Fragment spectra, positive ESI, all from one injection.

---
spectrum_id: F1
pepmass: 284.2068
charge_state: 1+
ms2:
  - [239.1488, 1.000, "C10H23O6+"]
  - [89.0596, 0.507, "C4H9O2+"]
  - [133.0859, 0.435, "C6H13O3+"]
  - [177.1121, 0.077]
  - [240.1521, 0.058]
  - [151.0965, 0.046, "C6H15O4+"]
Annotation: [M+NH4]+ of C12H26O6; best candidate, uncertain: 3,6,9,12,15-Pentaoxaheptadecan-1-ol, CCOCCOCCOCCOCCOCCO. Class: Organooxygen compounds. tR 0.5 min.
Possible structures for C12H26O6 [M+NH4]+ (probability): 3,6,9,12,15-Pentaoxaheptadecan-1-ol, CCOCCOCCOCCOCCOCCO, p=0.55; other, p=0.45

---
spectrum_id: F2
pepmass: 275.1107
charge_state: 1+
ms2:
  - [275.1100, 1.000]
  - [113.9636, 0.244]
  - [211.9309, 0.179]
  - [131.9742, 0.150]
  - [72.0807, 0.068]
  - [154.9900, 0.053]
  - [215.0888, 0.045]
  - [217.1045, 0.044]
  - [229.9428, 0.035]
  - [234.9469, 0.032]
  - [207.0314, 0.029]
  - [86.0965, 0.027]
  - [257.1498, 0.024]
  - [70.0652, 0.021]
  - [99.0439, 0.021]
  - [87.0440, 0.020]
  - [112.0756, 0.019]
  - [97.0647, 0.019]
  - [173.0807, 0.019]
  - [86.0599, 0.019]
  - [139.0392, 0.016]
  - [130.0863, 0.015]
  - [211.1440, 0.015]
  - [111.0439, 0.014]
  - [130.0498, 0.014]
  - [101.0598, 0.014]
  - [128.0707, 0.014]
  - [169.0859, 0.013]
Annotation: Reads as metal adduct ion. tR 0.5 min.

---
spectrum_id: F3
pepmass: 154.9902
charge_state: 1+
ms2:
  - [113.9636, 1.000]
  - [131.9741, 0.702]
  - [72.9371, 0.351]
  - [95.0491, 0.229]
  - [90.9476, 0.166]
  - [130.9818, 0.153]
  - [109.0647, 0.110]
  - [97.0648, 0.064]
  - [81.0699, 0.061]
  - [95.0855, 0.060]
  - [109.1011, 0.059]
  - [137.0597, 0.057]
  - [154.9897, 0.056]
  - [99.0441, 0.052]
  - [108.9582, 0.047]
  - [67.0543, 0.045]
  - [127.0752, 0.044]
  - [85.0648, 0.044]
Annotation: Reads as iron adduct ion (FeC4H7N2O+). tR 0.6 min.

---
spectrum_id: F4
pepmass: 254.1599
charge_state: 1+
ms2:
  - [87.0441, 1.000, "C4H7O2+"]
  - [113.9637, 0.961]
  - [103.0389, 0.849, "C4H7O3+"]
  - [209.1018, 0.815, "C8H17O6+"]
  - [163.0967, 0.618, "C7H15O4+"]
  - [131.9742, 0.586]
  - [89.0595, 0.581, "C4H9O2+"]
  - [237.0870, 0.528]
  - [95.0855, 0.421, "C7H11+"]
  - [236.0931, 0.385]
  - [106.0498, 0.377]
  - [70.0651, 0.356]
  - [136.0620, 0.350]
  - [208.0947, 0.343]
  - [149.0235, 0.338]
  - [81.0698, 0.336, "C6H9+"]
  - [99.0440, 0.329, "C5H7O2+"]
  - [182.0807, 0.326]
  - [210.0749, 0.308]
  - [133.0859, 0.297, "C6H13O3+"]
  - [236.0551, 0.290]
  - [121.1008, 0.285, "C9H13+"]
  - [69.0700, 0.272, "C5H9+"]
  - [107.0854, 0.266, "C8H11+"]
  - [182.0450, 0.259]
  - [71.0491, 0.251, "C4H7O+"]
  - [194.0812, 0.249]
  - [174.1021, 0.244]
Annotation: Tentative composition C10H24NO6+. tR 0.4 min.

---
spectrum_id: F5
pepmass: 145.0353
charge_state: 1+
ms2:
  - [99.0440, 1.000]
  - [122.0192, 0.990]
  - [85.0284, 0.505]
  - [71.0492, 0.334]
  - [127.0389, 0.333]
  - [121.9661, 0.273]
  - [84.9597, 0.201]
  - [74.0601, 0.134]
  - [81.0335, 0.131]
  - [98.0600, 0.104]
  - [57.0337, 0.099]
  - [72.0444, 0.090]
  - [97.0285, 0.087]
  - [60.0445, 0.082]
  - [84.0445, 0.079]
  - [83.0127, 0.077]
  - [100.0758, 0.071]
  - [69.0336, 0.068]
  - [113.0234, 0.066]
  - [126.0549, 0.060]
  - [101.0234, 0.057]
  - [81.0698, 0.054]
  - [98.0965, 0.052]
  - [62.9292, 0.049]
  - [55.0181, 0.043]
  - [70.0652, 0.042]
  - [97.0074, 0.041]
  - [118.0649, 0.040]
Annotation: Low-mass fragments fit 113.0234 C5H5O3+, 101.0234 C4H5O3+, 99.0440 C5H7O2+, 97.0285 C5H5O2+, 85.0284 C4H5O2+, 84.0445 C4H6NO+, 83.0127 C4H3O2+, 81.0335 C5H5O+, 74.0601 C3H8NO+, 72.0444 C3H6NO+, 71.0492 C4H7O+, 69.0336 C4H5O+. tR 0.2 min.

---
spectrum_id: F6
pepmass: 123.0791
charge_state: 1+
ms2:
  - [95.0491, 1.000, "C6H7O+"]
  - [123.0804, 0.289, "precursor"]
  - [79.0542, 0.250, "C6H7+"]
  - [81.0699, 0.197, "C6H9+"]
  - [67.0543, 0.131, "C5H7+"]
  - [95.0855, 0.094, "C7H11+"]
  - [96.0442, 0.070]
  - [105.0332, 0.057]
  - [96.0808, 0.042]
  - [53.0390, 0.040, "C4H5+"]
Annotation: Likely formula C8H10O ([M+H]+, ion C8H11O+). tR 0.2 min.

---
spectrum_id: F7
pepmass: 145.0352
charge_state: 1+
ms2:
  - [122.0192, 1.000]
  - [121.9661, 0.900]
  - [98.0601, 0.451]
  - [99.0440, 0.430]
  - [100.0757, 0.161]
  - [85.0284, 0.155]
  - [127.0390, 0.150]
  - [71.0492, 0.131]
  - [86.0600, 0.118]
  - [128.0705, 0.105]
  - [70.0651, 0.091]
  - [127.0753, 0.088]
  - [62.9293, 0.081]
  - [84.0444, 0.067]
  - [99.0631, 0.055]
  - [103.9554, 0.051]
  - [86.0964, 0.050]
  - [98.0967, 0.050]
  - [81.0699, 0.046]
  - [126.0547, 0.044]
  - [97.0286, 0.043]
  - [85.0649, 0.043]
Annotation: Low-mass fragments fit 99.0440 C5H7O2+, 85.0284 C4H5O2+, 84.0444 C4H6NO+, 71.0492 C4H7O+. tR 0.5 min.

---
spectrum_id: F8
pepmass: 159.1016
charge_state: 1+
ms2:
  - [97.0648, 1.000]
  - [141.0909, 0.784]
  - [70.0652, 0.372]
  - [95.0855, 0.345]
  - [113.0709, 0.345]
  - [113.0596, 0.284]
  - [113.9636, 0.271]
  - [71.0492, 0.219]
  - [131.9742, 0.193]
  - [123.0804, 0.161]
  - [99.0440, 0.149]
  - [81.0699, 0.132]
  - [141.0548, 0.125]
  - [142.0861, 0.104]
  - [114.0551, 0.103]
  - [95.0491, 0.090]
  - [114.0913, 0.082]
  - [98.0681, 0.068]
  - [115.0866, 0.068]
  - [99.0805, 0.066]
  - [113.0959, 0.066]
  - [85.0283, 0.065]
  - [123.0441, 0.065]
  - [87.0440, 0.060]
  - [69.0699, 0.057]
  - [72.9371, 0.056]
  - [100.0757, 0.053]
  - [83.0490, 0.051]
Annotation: Neutral losses: H2O to 141.0909, 2 H2O to 123.0804, C2H6O to 113.0596, CH2O2 + H2O to 95.0855. Low-mass fragments fit 141.0909 C8H13O2+, 115.0866 C5H11N2O+, 114.0913 C6H12NO+, 114.0551 C5H8NO2+, 113.0959 C7H13O+, 113.0709 C5H9N2O+, 113.0596 C6H9O2+, 100.0757 C5H10NO+, 99.0805 C6H11O+, 99.0440 C5H7O2+, 97.0648 C6H9O+, 95.0855 C7H11+, 87.0440 C4H7O2+, 85.0283 C4H5O2+, 83.0490 C5H7O+, 81.0699 C6H9+, 71.0492 C4H7O+, 69.0699 C5H9+. tR 0.5 min.

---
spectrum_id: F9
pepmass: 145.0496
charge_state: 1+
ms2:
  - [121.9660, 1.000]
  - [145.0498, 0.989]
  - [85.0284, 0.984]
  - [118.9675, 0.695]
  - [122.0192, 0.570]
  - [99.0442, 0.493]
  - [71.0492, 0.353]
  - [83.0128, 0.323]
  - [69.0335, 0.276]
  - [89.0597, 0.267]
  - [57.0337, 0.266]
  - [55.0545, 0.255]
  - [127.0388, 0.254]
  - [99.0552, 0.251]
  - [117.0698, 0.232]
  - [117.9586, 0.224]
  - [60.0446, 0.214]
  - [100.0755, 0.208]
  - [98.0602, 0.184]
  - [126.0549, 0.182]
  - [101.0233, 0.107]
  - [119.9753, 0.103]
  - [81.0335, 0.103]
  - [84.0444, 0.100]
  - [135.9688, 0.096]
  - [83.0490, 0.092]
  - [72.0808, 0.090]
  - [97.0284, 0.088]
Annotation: Composition C6H9O4+; not identified further. tR 0.1 min.

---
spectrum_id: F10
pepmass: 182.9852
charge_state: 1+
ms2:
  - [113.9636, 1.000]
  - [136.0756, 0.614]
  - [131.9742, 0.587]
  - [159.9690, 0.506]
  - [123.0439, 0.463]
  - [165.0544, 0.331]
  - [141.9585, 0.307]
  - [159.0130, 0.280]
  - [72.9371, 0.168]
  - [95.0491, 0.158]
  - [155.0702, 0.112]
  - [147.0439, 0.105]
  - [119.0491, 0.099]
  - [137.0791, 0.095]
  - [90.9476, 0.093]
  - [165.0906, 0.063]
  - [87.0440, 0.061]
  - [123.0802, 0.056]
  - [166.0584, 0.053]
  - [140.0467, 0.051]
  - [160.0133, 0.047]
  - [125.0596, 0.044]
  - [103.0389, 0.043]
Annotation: Reads as iron adduct ion (FeC5H7N2O2+). tR 0.4 min.

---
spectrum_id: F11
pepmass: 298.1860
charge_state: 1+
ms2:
  - [253.1279, 1.000, "C10H21O7+"]
  - [103.0389, 0.550, "C4H7O3+"]
  - [166.0724, 0.417]
  - [133.0859, 0.336, "C6H13O3+"]
  - [235.1180, 0.318, "C10H19O6+"]
  - [207.1230, 0.317, "C9H19O5+"]
  - [89.0596, 0.302, "C4H9O2+"]
  - [87.0441, 0.279, "C4H7O2+"]
  - [152.0567, 0.226]
  - [131.0701, 0.195, "C6H11O3+"]
  - [121.0861, 0.166, "C5H13O3+"]
  - [107.0494, 0.124, "C7H7O+"]
  - [280.1193, 0.123]
  - [85.0283, 0.116, "C4H5O2+"]
  - [95.0856, 0.106, "C7H11+"]
  - [147.0653, 0.105, "C6H11O4+"]
  - [256.2634, 0.104]
  - [57.0702, 0.094, "C4H9+"]
  - [257.0103, 0.094]
  - [166.0606, 0.092]
  - [69.0700, 0.085, "C5H9+"]
  - [101.0597, 0.083, "C5H9O2+"]
  - [99.0440, 0.079, "C5H7O2+"]
  - [81.0700, 0.074, "C6H9+"]
  - [83.0491, 0.072, "C5H7O+"]
  - [136.0618, 0.070]
  - [279.1373, 0.070]
  - [262.1084, 0.068]
Annotation: Likely formula C12H24O7 ([M+NH4]+, ion C12H28NO7+). This scan alone may not settle the call. tR 0.4 min.
Possible structures for C12H24O7 [M+NH4]+ (probability): CCOC(=O)COCCOCCOCCOCCO, p=0.39; other, p=0.61

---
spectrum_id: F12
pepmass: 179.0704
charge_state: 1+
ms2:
  - [137.0822, 1.000]
  - [147.0440, 0.505, "C9H7O2+"]
  - [105.0335, 0.446, "C7H5O+"]
  - [179.0694, 0.319, "precursor"]
  - [119.0491, 0.229, "C8H7O+"]
  - [95.0603, 0.183]
  - [161.0597, 0.164, "C10H9O2+"]
  - [73.0284, 0.162, "C3H5O2+"]
  - [55.0182, 0.118, "C3H3O+"]
  - [151.0751, 0.091, "C9H11O2+"]
  - [133.0648, 0.081, "C9H9O+"]
  - [133.1011, 0.073]
  - [137.0603, 0.071, "C8H9O2+"]
  - [105.0698, 0.070, "C8H9+"]
  - [155.9746, 0.068]
  - [95.0854, 0.068, "C7H11+"]
  - [161.0960, 0.064]
  - [109.1011, 0.061]
  - [81.0699, 0.060, "C6H9+"]
  - [91.0541, 0.055, "C7H7+"]
  - [123.0440, 0.050, "C7H7O2+"]
  - [151.0387, 0.046, "C8H7O3+"]
  - [95.0493, 0.045, "C6H7O+"]
  - [119.0855, 0.042]
Annotation: Composition C10H11O3+; not identified further. tR 0.1 min.

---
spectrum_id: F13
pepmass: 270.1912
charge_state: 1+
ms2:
  - [103.0390, 1.000, "C4H7O3+"]
  - [89.0597, 0.710, "C4H9O2+"]
  - [133.0859, 0.588, "C6H13O3+"]
  - [87.0440, 0.470, "C4H7O2+"]
  - [253.1284, 0.450]
  - [175.0964, 0.448, "C8H15O4+"]
  - [207.1229, 0.350, "C9H19O5+"]
  - [235.1163, 0.310]
  - [239.1491, 0.305, "C10H23O6+"]
  - [121.0859, 0.227, "C5H13O3+"]
  - [131.0703, 0.224, "C6H11O3+"]
  - [95.0855, 0.200, "C7H11+"]
  - [252.0849, 0.172]
  - [81.0699, 0.167, "C6H9+"]
  - [109.1013, 0.132, "C8H13+"]
  - [147.0654, 0.130, "C6H11O4+"]
  - [99.0440, 0.129, "C5H7O2+"]
  - [151.0965, 0.125, "C6H15O4+"]
  - [69.0699, 0.119, "C5H9+"]
  - [251.2004, 0.118]
  - [224.0920, 0.114]
  - [85.0648, 0.113, "C5H9O+"]
  - [70.0652, 0.112]
  - [107.0853, 0.110, "C8H11+"]
  - [169.0493, 0.108]
  - [252.1239, 0.105]
  - [59.0494, 0.102, "C3H7O+"]
  - [97.1013, 0.101, "C7H13+"]
Annotation: Tentative composition C11H28NO6+. This ion alone may not settle the call. tR 0.5 min.

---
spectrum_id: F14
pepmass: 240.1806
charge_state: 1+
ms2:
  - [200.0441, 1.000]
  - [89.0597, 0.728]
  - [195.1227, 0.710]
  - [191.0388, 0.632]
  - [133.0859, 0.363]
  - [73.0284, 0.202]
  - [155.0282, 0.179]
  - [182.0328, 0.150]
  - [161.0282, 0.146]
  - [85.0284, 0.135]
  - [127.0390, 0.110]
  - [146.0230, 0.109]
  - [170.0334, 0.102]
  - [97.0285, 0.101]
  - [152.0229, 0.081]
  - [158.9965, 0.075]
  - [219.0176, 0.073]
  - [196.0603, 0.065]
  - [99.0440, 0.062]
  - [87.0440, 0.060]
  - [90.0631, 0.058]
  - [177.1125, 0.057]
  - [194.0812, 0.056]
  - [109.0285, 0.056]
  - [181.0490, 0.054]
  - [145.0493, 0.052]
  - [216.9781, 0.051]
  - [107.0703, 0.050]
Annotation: Tentative composition C10H26NO5+. tR 0.3 min.

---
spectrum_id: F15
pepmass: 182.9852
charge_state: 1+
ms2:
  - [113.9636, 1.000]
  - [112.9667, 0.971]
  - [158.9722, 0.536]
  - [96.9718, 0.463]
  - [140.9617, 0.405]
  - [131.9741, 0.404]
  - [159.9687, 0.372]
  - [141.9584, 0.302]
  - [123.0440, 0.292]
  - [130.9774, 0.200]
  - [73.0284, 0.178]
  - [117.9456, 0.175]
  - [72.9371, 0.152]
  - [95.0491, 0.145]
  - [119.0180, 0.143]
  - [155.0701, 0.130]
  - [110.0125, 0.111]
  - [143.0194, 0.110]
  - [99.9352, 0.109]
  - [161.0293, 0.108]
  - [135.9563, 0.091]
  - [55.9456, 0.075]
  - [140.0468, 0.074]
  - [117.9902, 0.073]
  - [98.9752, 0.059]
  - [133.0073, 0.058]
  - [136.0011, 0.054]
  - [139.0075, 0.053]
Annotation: Reads as inorganic or metal-containing ion. tR 0.2 min.

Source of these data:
Source given for the study: built environment
MS platform: Q Exactive
Study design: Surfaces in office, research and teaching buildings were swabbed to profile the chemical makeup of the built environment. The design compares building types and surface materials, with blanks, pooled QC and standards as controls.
This injection: material: plastic surface swab; surface location: buildingMap; method: C18 positive ESI Q Exactive Plus; setting: research building; extract: 50% ethanol
Data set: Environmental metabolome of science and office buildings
